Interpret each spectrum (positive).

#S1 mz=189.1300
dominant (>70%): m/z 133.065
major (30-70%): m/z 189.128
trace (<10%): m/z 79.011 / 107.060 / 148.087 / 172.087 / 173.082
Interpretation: Likely formula C13H16O ([M+H]+, ion C13H17O+). Estimated probability 0.79. Eluted at 440 s.
Annotated peaks: 189.128 C13H17O+ precursor | 133.065 C9H9O+ loss of C4H8

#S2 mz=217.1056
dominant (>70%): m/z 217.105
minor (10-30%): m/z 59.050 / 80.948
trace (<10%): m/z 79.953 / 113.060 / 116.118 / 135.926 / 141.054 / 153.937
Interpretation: Likely inorganic or metal-containing ion. A better scan would help confirm this. Estimated probability 0.73. Eluted at 440 s.

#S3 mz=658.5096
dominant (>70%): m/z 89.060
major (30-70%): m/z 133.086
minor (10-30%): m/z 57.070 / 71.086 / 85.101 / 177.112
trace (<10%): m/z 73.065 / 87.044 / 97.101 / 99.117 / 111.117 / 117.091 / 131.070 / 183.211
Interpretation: Tentatively C13-Alcohol-10-ethoxylate, CCCCCCCCCCCCCOCCOCCOCCOCCOCCOCCOCCOCCOCCOCCO or a related isomer (C33H68O11, [M+NH4]+). Estimated probability 0.53. Eluted at 439 s.
Possible structures for C33H68O11 [M+NH4]+ (probability): 38% C13-Alcohol-10-ethoxylate, CCCCCCCCCCCCCOCCOCCOCCOCCOCCOCCOCCOCCOCCOCCO | 4% CC(C)CCCCCCCCCCOCCOCCOCCOCCOCCOCCOCCOCCOCCOCCO | 58% not listed
Annotated peaks: 177.112 C8H17O4+ | 133.086 C6H13O3+ | 117.091 C6H13O2+ | 89.060 C4H9O2+ | 87.044 C4H7O2+ | 85.101 C6H13+ | 73.065 C4H9O+ | 71.086 C5H11+ | 57.070 C4H9+

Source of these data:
Organism or sample type: Homo sapiens
MS platform: Q Exactive
Study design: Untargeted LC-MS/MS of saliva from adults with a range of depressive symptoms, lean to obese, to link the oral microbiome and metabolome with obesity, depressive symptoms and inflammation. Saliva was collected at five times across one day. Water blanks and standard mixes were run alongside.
Extract: 80% methanol
Material: saliva
Time: 16:00 h
Project: SEED - Saliva Dataset
